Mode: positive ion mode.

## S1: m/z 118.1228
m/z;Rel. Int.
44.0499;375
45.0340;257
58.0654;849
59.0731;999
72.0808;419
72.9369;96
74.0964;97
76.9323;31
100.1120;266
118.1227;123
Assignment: Likely N,N-Diethylethanolamine, CCN(CC)CCO (C6H15NO, [M+H]+). Likely class: Organonitrogen compounds.
Peak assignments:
  44.0499 C2H6N+
  45.0340 C2H5O+
  58.0654 C3H8N+
  72.0808 C4H10N+
  74.0964 C4H12N+
  100.1120 C6H14N+
  118.1227 precursor
Chance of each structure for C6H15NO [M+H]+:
  N,N-Diethylethanolamine, CCN(CC)CCO, p=80%
  not listed, p=20%

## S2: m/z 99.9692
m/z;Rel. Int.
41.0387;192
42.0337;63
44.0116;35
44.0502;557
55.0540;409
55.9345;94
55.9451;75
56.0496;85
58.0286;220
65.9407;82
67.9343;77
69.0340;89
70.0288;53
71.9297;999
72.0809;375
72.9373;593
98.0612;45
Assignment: No formula scored well. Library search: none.

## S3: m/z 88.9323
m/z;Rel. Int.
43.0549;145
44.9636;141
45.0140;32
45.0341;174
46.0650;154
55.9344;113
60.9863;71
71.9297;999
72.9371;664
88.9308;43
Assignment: Reads as inorganic or metal-containing ion.

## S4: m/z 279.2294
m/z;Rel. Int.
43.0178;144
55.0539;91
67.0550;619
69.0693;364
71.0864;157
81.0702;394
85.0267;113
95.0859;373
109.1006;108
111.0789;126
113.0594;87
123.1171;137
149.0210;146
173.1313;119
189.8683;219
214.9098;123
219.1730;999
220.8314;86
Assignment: By mass alone: 109.1006 C8H13+, 71.0864 C5H11+, 69.0693 C5H9+, 67.0550 C5H7+, 55.0539 C4H7+, 43.0178 C2H3O+. No formula scored well. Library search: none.

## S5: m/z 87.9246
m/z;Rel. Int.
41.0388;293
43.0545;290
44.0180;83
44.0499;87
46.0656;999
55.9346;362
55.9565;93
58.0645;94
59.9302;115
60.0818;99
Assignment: Precursor loses CO to 59.9302. No formula scored well. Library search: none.

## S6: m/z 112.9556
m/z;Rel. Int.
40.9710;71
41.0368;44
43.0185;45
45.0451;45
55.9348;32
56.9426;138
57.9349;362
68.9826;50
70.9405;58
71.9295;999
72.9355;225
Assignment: Reads as inorganic or metal-containing ion.

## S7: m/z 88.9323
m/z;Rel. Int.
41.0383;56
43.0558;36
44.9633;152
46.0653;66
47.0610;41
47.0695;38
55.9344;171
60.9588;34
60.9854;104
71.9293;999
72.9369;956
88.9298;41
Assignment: Reads as inorganic or metal-containing ion.

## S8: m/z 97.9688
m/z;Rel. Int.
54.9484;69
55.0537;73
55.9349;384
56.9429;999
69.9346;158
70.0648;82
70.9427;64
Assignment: Reads as inorganic or metal-containing ion.

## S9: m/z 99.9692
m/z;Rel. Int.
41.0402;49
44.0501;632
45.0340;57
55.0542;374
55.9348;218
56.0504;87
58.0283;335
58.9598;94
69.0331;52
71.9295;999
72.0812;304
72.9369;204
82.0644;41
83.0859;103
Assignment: No formula scored well. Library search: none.

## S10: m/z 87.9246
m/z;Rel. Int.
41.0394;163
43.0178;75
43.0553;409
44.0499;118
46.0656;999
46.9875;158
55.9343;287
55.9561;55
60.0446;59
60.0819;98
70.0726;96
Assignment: No formula scored well. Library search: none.

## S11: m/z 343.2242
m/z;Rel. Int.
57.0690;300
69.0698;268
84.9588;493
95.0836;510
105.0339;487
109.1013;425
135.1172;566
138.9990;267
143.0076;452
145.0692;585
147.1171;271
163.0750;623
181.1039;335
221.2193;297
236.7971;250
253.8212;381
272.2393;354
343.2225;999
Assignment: Tentative composition C20H32NaO3+.

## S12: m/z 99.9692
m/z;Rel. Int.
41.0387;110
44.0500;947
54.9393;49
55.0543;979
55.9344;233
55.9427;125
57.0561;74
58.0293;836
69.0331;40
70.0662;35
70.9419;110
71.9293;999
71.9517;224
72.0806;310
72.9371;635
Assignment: No formula scored well. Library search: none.

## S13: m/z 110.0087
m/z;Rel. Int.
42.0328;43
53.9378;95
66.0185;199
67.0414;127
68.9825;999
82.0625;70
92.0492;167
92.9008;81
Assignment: Tentative composition CH4NO5+. Much of the strong signal is not assigned to this ion.

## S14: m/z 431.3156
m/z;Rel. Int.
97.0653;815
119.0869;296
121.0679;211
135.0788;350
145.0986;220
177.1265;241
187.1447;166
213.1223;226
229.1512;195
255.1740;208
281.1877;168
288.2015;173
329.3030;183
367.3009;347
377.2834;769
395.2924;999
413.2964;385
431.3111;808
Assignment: Precursor loses 2 H2O to 395.2924, 3 H2O to 377.2834, CH2O2 + H2O to 367.3009. By mass alone: 97.0653 C6H9O+. No formula scored well. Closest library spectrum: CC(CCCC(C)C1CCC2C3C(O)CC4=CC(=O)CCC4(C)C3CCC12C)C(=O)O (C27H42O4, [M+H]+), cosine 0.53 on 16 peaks; too weak to name it.

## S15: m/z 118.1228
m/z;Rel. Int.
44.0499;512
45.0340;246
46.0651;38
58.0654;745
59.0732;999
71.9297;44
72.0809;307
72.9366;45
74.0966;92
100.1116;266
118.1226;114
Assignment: Likely N,N-Diethylethanolamine, CCN(CC)CCO (C6H15NO, [M+H]+). Likely class: Organonitrogen compounds.
Peak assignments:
  44.0499 C2H6N+
  45.0340 C2H5O+
  58.0654 C3H8N+
  72.0809 C4H10N+
  74.0966 C4H12N+
  100.1116 C6H14N+
  118.1226 precursor
Chance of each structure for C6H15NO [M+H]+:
  N,N-Diethylethanolamine, CCN(CC)CCO, p=80%
  not listed, p=20%

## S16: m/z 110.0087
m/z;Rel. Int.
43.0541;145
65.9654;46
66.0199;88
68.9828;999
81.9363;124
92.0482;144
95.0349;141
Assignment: Reads as inorganic or metal-containing ion.

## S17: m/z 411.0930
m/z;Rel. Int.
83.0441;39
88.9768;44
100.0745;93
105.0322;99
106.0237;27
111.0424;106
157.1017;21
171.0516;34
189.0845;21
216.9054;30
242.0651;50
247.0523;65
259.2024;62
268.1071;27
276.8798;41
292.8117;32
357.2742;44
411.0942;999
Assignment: By mass alone: 157.1017 C12H13+. No formula scored well. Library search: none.

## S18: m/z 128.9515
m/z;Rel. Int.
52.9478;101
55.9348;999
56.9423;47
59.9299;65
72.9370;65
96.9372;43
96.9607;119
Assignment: Reads as inorganic or metal-containing ion.

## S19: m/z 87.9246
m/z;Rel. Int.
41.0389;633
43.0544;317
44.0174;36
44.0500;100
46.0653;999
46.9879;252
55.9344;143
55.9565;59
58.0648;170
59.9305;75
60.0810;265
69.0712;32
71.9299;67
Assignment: No formula scored well. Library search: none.

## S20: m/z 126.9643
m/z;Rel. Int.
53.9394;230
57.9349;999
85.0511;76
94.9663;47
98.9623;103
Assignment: Reads as inorganic or metal-containing ion.

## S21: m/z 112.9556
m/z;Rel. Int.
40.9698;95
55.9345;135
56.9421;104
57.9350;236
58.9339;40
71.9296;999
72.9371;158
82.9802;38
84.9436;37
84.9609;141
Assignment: Reads as inorganic or metal-containing ion.

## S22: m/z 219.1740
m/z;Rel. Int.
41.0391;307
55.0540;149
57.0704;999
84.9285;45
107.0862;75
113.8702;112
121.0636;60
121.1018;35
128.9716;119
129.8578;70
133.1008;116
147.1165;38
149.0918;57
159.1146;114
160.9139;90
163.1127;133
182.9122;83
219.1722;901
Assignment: Ion C15H23O+, likely [M+H]+ of C15H22O; structure open.
Peak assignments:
  41.0391 C3H5+
  55.0540 C4H7+
  57.0704 C4H9+
  107.0862 C8H11+
  121.0636 C8H9O+
  133.1008 C10H13+
  219.1722 precursor

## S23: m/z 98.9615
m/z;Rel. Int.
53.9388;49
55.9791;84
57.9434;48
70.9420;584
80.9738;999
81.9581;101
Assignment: Reads as inorganic or metal-containing ion.

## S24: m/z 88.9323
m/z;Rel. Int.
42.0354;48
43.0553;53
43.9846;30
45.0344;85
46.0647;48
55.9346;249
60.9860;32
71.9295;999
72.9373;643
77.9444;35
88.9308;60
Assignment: Reads as inorganic or metal-containing ion.

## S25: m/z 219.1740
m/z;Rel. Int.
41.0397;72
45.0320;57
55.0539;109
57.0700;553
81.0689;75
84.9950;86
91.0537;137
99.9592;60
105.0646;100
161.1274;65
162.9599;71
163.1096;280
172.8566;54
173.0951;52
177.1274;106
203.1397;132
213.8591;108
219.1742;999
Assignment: Ion C15H23O+, likely [M+H]+ of C15H22O; structure open.

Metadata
Sample origin: Homo sapiens
Acquired on: 6545 Q-TOF LC/MS
Data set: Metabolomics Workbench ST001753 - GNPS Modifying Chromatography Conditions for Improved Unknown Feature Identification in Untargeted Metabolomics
